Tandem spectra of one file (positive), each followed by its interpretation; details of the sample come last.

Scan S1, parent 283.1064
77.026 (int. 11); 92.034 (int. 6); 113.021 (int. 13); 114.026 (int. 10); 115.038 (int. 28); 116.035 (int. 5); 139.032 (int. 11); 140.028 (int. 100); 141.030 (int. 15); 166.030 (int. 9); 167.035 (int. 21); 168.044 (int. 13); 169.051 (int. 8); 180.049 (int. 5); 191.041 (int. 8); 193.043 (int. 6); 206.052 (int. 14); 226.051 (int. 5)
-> Ion formula C16H15N2O3+; adduct and structure open. A better scan would help confirm this. Much of the strong signal is not assigned to this ion. RT 1.0 min.

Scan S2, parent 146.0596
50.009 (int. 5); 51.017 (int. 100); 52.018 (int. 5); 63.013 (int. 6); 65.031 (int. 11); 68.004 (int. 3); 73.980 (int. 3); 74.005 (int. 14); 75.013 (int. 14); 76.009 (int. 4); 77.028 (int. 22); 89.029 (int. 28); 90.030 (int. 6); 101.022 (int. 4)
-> Ion formula C9H8NO+; adduct and structure open. Much of the strong signal is not assigned to this ion. RT 1.0 min.

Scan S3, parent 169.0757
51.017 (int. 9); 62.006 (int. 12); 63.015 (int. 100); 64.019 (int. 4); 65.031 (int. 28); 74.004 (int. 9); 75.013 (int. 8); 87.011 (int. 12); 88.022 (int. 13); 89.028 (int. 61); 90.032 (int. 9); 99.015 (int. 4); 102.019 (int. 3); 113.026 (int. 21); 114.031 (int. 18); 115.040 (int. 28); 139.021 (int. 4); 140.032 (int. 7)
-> Ion formula C11H9N2+; adduct and structure open. A better scan would help confirm this. Much of the strong signal is not assigned to this ion. RT 1.0 min.

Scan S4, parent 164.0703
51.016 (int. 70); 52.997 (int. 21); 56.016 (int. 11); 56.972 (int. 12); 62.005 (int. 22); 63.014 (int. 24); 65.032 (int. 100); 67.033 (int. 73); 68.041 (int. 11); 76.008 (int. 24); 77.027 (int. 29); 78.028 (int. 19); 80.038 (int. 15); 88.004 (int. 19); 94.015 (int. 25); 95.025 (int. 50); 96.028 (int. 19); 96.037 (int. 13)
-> Best ion formula, uncertain: C9H10NO2+. A better scan would help confirm this. Much of the strong signal is not assigned to this ion. RT 1.1 min.

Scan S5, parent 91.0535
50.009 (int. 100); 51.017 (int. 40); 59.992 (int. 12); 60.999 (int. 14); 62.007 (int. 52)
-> Best ion formula, uncertain: C7H7+. A better scan would help confirm this. Much of the strong signal is not assigned to this ion. RT 1.1 min.

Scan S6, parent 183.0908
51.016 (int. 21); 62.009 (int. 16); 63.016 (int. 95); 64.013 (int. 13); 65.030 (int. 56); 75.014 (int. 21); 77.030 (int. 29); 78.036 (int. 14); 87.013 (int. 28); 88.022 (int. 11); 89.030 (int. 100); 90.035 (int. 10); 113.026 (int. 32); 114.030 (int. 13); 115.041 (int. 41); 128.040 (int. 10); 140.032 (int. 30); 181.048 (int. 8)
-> Best ion formula, uncertain: C12H11N2+. A better scan would help confirm this. Much of the strong signal is not assigned to this ion. RT 1.1 min.

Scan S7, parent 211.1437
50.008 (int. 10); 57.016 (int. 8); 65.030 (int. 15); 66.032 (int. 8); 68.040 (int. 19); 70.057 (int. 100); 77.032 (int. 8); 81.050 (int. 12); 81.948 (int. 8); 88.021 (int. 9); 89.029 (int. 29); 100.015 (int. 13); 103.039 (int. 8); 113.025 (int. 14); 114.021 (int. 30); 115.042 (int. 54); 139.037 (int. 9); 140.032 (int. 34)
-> Best ion formula, uncertain: C11H19N2O2+. A better scan would help confirm this. Much of the strong signal is not assigned to this ion. RT 1.1 min.

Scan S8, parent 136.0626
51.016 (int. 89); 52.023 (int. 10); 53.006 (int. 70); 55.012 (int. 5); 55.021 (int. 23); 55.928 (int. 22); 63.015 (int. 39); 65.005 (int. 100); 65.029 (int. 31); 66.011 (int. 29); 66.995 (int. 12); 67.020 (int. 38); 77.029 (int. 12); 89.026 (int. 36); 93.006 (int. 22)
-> Best ion formula, uncertain: C5H6N5+. A better scan would help confirm this. Much of the strong signal is not assigned to this ion. RT 1.1 min.

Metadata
Organism: Antarctic bacteria
Instrument: Agilent QTOF
Preparation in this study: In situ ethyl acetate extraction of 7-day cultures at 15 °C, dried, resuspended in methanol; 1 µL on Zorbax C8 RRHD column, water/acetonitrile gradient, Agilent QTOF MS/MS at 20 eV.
Treatment: sodium nitroprusside (SNP)
Medium: M2
Project: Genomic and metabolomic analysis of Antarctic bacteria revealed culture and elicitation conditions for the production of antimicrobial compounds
Keywords: Metabolome, Antarctic, Bacteria
